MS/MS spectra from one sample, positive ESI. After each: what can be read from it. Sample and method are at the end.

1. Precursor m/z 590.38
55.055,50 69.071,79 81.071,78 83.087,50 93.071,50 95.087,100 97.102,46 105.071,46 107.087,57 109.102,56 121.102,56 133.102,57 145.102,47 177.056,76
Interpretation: Not annotated. It comes off at 8.1 min.

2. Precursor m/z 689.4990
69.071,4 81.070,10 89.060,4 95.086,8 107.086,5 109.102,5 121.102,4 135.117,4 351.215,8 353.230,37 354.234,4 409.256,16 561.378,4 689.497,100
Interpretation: By mass alone: 109.102 C8H13+, 107.086 C8H11+, 95.086 C7H11+, 89.060 C4H9O2+, 81.070 C6H9+, 69.071 C5H9+. It comes off at 8.1 min.

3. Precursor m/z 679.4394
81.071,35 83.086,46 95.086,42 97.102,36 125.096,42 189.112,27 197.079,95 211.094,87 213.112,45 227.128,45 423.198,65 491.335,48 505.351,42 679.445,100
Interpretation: By mass alone: 125.096 C8H13O+, 97.102 C7H13+, 95.086 C7H11+, 83.086 C6H11+, 81.071 C6H9+. It comes off at 8.1 min.

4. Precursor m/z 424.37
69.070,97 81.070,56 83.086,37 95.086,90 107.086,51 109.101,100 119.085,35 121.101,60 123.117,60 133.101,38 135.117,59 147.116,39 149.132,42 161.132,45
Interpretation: By mass alone: 161.132 C12H17+, 149.132 C11H17+, 123.117 C9H15+, 119.085 C9H11+, 109.101 C8H13+, 107.086 C8H11+, 95.086 C7H11+, 83.086 C6H11+, 81.070 C6H9+, 69.070 C5H9+. It comes off at 8.1 min.

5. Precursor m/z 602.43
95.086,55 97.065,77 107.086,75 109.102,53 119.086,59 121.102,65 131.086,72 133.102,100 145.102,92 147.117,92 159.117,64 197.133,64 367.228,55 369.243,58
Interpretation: Best ion formula, uncertain: C40H57O4+. What was isolated is the M+1 isotope of that ion. (p = 0.83). It comes off at 8.1 min.

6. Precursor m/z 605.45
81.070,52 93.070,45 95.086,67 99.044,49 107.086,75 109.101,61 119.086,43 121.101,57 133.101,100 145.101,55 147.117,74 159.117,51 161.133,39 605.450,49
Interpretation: By mass alone: 161.133 C12H17+, 119.086 C9H11+, 109.101 C8H13+, 107.086 C8H11+, 99.044 C5H7O2+, 95.086 C7H11+, 93.070 C7H9+, 81.070 C6H9+. It comes off at 8.1 min.

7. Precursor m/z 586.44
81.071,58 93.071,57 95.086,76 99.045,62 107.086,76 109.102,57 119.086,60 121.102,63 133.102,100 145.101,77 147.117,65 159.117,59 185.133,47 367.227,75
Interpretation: By mass alone: 119.086 C9H11+, 109.102 C8H13+, 107.086 C8H11+, 99.045 C5H7O2+, 95.086 C7H11+, 93.071 C7H9+, 81.071 C6H9+. It comes off at 8.1 min.

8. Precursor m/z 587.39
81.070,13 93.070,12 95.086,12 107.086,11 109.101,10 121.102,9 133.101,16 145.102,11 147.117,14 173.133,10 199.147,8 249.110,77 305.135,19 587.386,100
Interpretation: By mass alone: 173.133 C13H17+, 109.101 C8H13+, 107.086 C8H11+, 95.086 C7H11+, 93.070 C7H9+, 81.070 C6H9+. It comes off at 8.2 min.

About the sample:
Sample origin: Euphorbiaceae
Mass spectrometer: Q-Exactive Plus
Study design: A collection of crude ethyl acetate extracts from New Caledonian Euphorbiaceae plant species, profiled by untargeted LC-MS/MS for natural product discovery and molecular networking. Each run is a different plant sample, so there is no designed comparison between conditions.
Preparation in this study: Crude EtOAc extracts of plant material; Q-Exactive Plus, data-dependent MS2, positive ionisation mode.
Extract: ethyl acetate
Method: Q-Exactive Plus, ddMS2, positive mode
Material: plant crude extract
Setting: New Caledonia
Study: New Caledonian Euphorbiaceae part1
